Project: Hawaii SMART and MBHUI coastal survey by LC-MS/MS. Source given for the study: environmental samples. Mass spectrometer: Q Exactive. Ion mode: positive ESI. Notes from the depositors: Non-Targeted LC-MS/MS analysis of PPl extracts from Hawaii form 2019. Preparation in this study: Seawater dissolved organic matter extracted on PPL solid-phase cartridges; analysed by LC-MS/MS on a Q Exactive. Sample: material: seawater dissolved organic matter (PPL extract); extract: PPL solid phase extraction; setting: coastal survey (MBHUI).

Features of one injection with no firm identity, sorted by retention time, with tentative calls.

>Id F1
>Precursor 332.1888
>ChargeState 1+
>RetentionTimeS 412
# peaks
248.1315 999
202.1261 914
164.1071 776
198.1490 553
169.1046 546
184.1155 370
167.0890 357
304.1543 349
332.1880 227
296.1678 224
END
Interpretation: Tentative composition C16H30NO4S+. Estimated probability 0.65.
Assigned peaks: 164.1071 C10H14NO+ (C6H16O3S lost); 167.0890 C10H15S+ (C6H15NO4 lost); 169.1046 C10H17S+ (C6H13NO4 lost); 184.1155 C10H18NS+ (C6H12O4 lost); 198.1490 C11H20NO2+ (C5H10O2S lost); 202.1261 C10H20NOS+ (C6H10O3 lost); 248.1315 C11H22NO3S+ (C5H8O lost); 332.1880 C16H30NO4S+ (precursor)

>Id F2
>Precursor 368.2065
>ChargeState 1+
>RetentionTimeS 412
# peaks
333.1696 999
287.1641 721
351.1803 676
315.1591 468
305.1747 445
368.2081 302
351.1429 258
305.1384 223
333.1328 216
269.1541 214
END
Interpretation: Ion C19H30NO6+, likely [M+NH4]+ of C19H26O6; structure open.

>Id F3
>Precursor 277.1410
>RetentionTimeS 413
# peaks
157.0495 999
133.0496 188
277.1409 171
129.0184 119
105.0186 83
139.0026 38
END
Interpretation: Tentative composition C14H22NaO4+. This scan alone may not settle the call. Estimated probability 0.72.
Assigned peaks: 105.0186 C3H5O4+ (C11H17Na lost); 129.0184 C5H5O4+ (C9H17Na lost); 133.0496 C5H9O4+ (C9H13Na lost); 157.0495 C7H9O4+ (C7H13Na lost); 277.1409 C14H22NaO4+ (precursor)

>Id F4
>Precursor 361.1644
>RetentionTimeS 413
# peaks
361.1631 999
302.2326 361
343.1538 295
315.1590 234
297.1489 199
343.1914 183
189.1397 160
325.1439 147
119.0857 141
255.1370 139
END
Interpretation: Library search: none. No confident formula. Neutral losses: 2 H2O to 325.1439, CH2O2 to 315.1590, CH2O2 + H2O to 297.1489. Fragments with one fitting formula: 119.0857 C9H11+.

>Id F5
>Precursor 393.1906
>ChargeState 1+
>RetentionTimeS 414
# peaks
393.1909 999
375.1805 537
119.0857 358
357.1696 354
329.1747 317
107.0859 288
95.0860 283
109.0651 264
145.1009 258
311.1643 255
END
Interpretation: Ion C21H29O7+, likely [M+H]+ of C21H28O7; structure open. Estimated probability 0.88.
Assigned peaks: 95.0860 C7H11+; 107.0859 C8H11+; 109.0651 C7H9O+; 119.0857 C9H11+; 145.1009 C11H13+; 375.1805 C21H27O6+ (H2O lost); 393.1909 C21H29O7+ (precursor)

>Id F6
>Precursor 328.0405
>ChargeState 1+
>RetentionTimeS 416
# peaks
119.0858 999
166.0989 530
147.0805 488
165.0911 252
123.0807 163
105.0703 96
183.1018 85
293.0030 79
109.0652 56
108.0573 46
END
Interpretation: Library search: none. No confident formula. Fragments with one fitting formula: 123.0807 C8H11O+, 119.0858 C9H11+, 109.0652 C7H9O+, 105.0703 C8H9+.

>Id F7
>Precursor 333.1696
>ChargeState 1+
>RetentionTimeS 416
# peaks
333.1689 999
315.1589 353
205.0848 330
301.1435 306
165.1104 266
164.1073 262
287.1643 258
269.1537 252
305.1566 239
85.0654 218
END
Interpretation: Composition C19H25O5+; not identified further. Estimated probability 0.99.
Assigned peaks: 85.0654 C5H9O+; 269.1537 C18H21O2+ (CH2O2 + H2O lost); 287.1643 C18H23O3+ (CH2O2 lost); 333.1689 C19H25O5+ (precursor)

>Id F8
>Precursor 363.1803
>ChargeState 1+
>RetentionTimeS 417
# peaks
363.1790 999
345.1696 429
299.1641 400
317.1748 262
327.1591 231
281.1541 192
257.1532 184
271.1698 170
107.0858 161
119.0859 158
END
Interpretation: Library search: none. No confident formula. Fragments with one fitting formula: 119.0859 C9H11+, 107.0858 C8H11+.

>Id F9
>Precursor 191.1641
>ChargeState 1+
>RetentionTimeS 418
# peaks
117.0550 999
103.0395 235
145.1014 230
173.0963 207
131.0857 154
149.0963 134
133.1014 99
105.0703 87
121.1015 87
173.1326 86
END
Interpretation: Tentative composition C10H23O3+. The call may need more than this one scan. Some main peaks are unassigned, so the spectrum may be mixed.

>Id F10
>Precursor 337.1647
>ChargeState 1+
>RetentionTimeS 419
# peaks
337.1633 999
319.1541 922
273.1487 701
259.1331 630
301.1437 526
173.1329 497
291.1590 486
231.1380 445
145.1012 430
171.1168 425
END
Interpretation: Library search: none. No confident formula. Neutral losses: 2 H2O to 301.1437, CH2O2 + H2O to 273.1487. Fragments with one fitting formula: 173.1329 C13H17+.

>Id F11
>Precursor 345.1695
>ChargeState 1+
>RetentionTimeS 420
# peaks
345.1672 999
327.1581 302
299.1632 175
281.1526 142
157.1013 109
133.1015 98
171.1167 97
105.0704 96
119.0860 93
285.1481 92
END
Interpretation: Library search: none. No confident formula. Fragments with one fitting formula: 133.1015 C10H13+, 119.0860 C9H11+, 105.0704 C8H9+.

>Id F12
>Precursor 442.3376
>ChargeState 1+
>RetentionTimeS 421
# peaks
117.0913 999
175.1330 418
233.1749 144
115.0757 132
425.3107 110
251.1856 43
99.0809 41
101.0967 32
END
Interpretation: [M+NH4]+ of C21H44O8, probably PPG (7), CC(O)COC(C)COC(C)COC(C)COC(C)COC(C)COC(C)CO. Likely class: Organooxygen compounds. Estimated probability 0.76.
Candidates for C21H44O8 [M+NH4]+, with the chance of each: 76% PPG (7), CC(O)COC(C)COC(C)COC(C)COC(C)COC(C)COC(C)CO; 4% CC(O)COCC(C)OCC(C)OCC(C)OCC(C)OCC(C)OCC(C)O; 20% something else
Assigned peaks: 99.0809 C6H11O+; 115.0757 C6H11O2+; 117.0913 C6H13O2+; 175.1330 C9H19O3+; 233.1749 C12H25O4+; 251.1856 C12H27O5+ (C9H21NO3 lost)

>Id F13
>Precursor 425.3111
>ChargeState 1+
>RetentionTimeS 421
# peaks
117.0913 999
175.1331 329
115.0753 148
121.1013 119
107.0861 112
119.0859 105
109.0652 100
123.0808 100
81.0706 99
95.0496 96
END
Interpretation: Likely PPG (7), CC(O)COC(C)COC(C)COC(C)COC(C)COC(C)COC(C)CO or a close isomer (C21H44O8, [M+H]+). Likely class: Organooxygen compounds. Estimated probability 0.79.
Candidates for C21H44O8 [M+H]+, with the chance of each: 29% PPG (7), CC(O)COC(C)COC(C)COC(C)COC(C)COC(C)COC(C)CO; 5% CC(O)COCC(C)OCC(C)OCC(C)OCC(C)OCC(C)OCC(C)O; 4% OCCCOCCCOCCCOCCCOCCCOCCCOCCCO; 62% something else
Assigned peaks: 81.0706 C6H9+; 95.0496 C6H7O+; 107.0861 C8H11+; 109.0652 C7H9O+; 115.0753 C6H11O2+; 117.0913 C6H13O2+; 119.0859 C9H11+; 121.1013 C9H13+; 123.0808 C8H11O+; 175.1331 C9H19O3+

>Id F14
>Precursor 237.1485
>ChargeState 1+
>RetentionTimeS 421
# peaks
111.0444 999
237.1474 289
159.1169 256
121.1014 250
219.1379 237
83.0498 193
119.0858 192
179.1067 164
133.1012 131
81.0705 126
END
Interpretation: Ion C14H21O3+, likely [M+H]+ of C14H20O3; structure open. Estimated probability 0.89.
Assigned peaks: 81.0705 C6H9+ (C8H12O3 lost); 83.0498 C5H7O+ (C9H14O2 lost); 111.0444 C6H7O2+ (C8H14O lost); 119.0858 C9H11+ (C5H10O3 lost); 121.1014 C9H13+ (C5H8O3 lost); 133.1012 C10H13+ (C4H8O3 lost); 159.1169 C12H15+ (C2H6O3 lost); 179.1067 C11H15O2+ (C3H6O lost); 219.1379 C14H19O2+ (H2O lost); 237.1474 C14H21O3+ (precursor)

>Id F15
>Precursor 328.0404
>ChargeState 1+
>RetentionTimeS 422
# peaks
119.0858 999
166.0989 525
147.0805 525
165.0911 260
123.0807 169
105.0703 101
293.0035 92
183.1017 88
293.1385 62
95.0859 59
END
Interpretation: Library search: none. No confident formula. Fragments with one fitting formula: 123.0807 C8H11O+, 119.0858 C9H11+, 105.0703 C8H9+, 95.0859 C7H11+.

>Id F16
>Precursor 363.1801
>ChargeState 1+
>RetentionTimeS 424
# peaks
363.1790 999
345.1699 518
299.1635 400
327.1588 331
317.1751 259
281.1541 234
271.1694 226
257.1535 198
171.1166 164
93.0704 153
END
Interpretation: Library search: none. No confident formula. Neutral losses: H2O to 345.1699, CH2O2 to 317.1751. Fragments with one fitting formula: 93.0704 C7H9+.

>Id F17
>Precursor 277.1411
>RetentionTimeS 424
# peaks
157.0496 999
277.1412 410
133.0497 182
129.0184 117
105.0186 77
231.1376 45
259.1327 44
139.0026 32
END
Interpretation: Ion C14H22NaO4+, likely [M+Na]+ of C14H22O4; structure open. This scan alone may not settle the call. Estimated probability 0.70.
Assigned peaks: 105.0186 C3H5O4+ (C11H17Na lost); 129.0184 C5H5O4+ (C9H17Na lost); 133.0497 C5H9O4+ (C9H13Na lost); 157.0496 C7H9O4+ (C7H13Na lost); 277.1412 C14H22NaO4+ (precursor)

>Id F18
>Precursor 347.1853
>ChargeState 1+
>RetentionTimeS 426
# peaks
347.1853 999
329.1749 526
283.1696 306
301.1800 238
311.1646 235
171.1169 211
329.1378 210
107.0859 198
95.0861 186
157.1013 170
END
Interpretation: Composition C20H27O5+; not identified further. Estimated probability 1.00.
Assigned peaks: 95.0861 C7H11+; 107.0859 C8H11+; 157.1013 C12H13+ (C8H14O5 lost); 171.1169 C13H15+ (C7H12O5 lost); 283.1696 C19H23O2+ (CH2O2 + H2O lost); 301.1800 C19H25O3+ (CH2O2 lost); 311.1646 C20H23O3+ (2 H2O lost); 347.1853 C20H27O5+ (precursor)

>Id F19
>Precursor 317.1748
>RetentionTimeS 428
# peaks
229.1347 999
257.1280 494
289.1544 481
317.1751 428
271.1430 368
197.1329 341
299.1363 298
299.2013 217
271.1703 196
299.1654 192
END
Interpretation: Composition C19H25O4+; not identified further. Estimated probability 0.97.
Assigned peaks: 197.1329 C15H17+ (C4H8O4 lost); 271.1703 C18H23O2+ (CH2O2 lost); 299.1654 C19H23O3+ (H2O lost); 317.1751 C19H25O4+ (precursor)

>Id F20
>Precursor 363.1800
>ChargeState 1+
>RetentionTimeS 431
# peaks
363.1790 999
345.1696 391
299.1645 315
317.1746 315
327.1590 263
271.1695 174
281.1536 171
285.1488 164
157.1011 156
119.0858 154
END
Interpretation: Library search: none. No confident formula. Neutral losses: H2O to 345.1696, 2 H2O to 327.1590, CH2O2 to 317.1746, CH2O2 + H2O to 299.1645. Fragments with one fitting formula: 119.0858 C9H11+.

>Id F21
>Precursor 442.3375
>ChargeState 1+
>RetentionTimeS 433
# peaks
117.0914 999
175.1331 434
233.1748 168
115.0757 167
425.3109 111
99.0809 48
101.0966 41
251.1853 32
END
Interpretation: [M+NH4]+ of C21H44O8, probably PPG (7), CC(O)COC(C)COC(C)COC(C)COC(C)COC(C)COC(C)CO. Likely class: Organooxygen compounds. Estimated probability 0.76.
Candidates for C21H44O8 [M+NH4]+, with the chance of each: 76% PPG (7), CC(O)COC(C)COC(C)COC(C)COC(C)COC(C)COC(C)CO; 4% CC(O)COCC(C)OCC(C)OCC(C)OCC(C)OCC(C)OCC(C)O; 20% something else
Assigned peaks: 99.0809 C6H11O+; 101.0966 C6H13O+; 115.0757 C6H11O2+; 117.0914 C6H13O2+; 175.1331 C9H19O3+; 233.1748 C12H25O4+

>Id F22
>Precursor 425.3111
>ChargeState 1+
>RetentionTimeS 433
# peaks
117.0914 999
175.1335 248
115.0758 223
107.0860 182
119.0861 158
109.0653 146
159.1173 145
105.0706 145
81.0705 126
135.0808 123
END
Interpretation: Likely PPG (7), CC(O)COC(C)COC(C)COC(C)COC(C)COC(C)COC(C)CO or a close isomer (C21H44O8, [M+H]+). Likely class: Organooxygen compounds. Estimated probability 0.78.
Candidates for C21H44O8 [M+H]+, with the chance of each: 40% PPG (7), CC(O)COC(C)COC(C)COC(C)COC(C)COC(C)COC(C)CO; 4% CC(O)C(C)OCC(COC(C)C(C)O)(COC(C)C(C)O)C(O)C(C)C(C)O; 3% OCCCOCCCOCCCOCCCOCCCOCCCOCCCO; 53% something else
Assigned peaks: 81.0705 C6H9+; 105.0706 C8H9+; 107.0860 C8H11+; 109.0653 C7H9O+; 115.0758 C6H11O2+; 117.0914 C6H13O2+; 119.0861 C9H11+; 135.0808 C9H11O+; 159.1173 C12H15+; 175.1335 C9H19O3+

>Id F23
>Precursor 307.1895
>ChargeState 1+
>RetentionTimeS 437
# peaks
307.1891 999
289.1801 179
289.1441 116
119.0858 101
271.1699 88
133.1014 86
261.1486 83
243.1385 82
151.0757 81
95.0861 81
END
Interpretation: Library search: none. No confident formula. Neutral losses: H2O to 289.1801, 2 H2O to 271.1699, C2H6O to 261.1486. Fragments with one fitting formula: 133.1014 C10H13+, 119.0858 C9H11+, 95.0861 C7H11+.

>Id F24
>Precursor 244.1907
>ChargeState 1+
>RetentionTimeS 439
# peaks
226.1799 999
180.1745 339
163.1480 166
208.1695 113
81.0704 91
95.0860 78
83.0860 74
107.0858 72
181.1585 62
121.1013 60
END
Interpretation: Ion C13H26NO3+, likely [M+H]+ of C13H25NO3; structure open.

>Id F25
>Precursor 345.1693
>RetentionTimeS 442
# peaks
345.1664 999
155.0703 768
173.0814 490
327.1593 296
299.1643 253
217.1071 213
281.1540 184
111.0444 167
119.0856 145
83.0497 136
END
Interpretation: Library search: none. No confident formula. Neutral losses: H2O to 327.1593, CH2O2 to 299.1643, CH2O2 + H2O to 281.1540. Fragments with one fitting formula: 173.0814 C8H13O4+, 119.0856 C9H11+, 111.0444 C6H7O2+, 83.0497 C5H7O+.

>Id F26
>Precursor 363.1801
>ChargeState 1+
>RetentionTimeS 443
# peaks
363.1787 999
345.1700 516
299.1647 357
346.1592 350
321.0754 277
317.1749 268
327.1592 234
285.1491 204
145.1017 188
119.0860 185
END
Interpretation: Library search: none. No confident formula. Neutral losses: H2O to 345.1700, 2 H2O to 327.1592, CH2O2 to 317.1749, CH2O2 + H2O to 299.1647. Fragments with one fitting formula: 145.1017 C11H13+, 119.0860 C9H11+.

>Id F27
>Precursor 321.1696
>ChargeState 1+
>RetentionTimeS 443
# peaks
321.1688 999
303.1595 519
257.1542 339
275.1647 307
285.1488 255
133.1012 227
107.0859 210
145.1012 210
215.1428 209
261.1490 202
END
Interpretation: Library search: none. Ranked ion formulas (unconfirmed): C18H25O5+ (58% of fragment height). Top candidate: [M+H]+ of C18H24O5. Under C18H25O5+: peaks explained: 303.1595 C18H23O4+, 285.1488 C18H21O3+, 275.1647 C17H23O3+, 261.1490 C16H21O3+, 257.1542 C17H21O2+, 145.1012 C11H13+, 133.1012 C10H13+, 107.0859 C8H11+. Neutral losses: H2O to 303.1595, 2 H2O to 285.1488, CH2O2 to 275.1647, CH2O2 + H2O to 257.1542.

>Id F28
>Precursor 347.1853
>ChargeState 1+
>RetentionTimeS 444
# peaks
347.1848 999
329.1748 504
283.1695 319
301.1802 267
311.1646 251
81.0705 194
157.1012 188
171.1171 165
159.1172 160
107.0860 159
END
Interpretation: Composition C20H27O5+; not identified further. Estimated probability 1.00.
Assigned peaks: 81.0705 C6H9+; 107.0860 C8H11+; 157.1012 C12H13+ (C8H14O5 lost); 159.1172 C12H15+ (C8H12O5 lost); 171.1171 C13H15+ (C7H12O5 lost); 283.1695 C19H23O2+ (CH2O2 + H2O lost); 301.1802 C19H25O3+ (CH2O2 lost); 311.1646 C20H23O3+ (2 H2O lost); 347.1848 C20H27O5+ (precursor)

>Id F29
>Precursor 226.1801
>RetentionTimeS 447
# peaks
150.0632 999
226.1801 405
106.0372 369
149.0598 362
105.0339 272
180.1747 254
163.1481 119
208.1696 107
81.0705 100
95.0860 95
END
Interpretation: Composition C13H24NO2+; not identified further. This scan alone may not settle the call. Some main peaks are unassigned, so the spectrum may be mixed.

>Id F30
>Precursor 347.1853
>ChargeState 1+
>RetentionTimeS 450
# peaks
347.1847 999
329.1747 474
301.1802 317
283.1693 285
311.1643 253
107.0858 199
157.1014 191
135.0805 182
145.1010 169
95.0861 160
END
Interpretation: Composition C20H27O5+; not identified further. Estimated probability 1.00.
Assigned peaks: 95.0861 C7H11+; 107.0858 C8H11+; 135.0805 C9H11O+; 145.1010 C11H13+; 157.1014 C12H13+ (C8H14O5 lost); 283.1693 C19H23O2+ (CH2O2 + H2O lost); 301.1802 C19H25O3+ (CH2O2 lost); 311.1643 C20H23O3+ (2 H2O lost); 347.1847 C20H27O5+ (precursor)
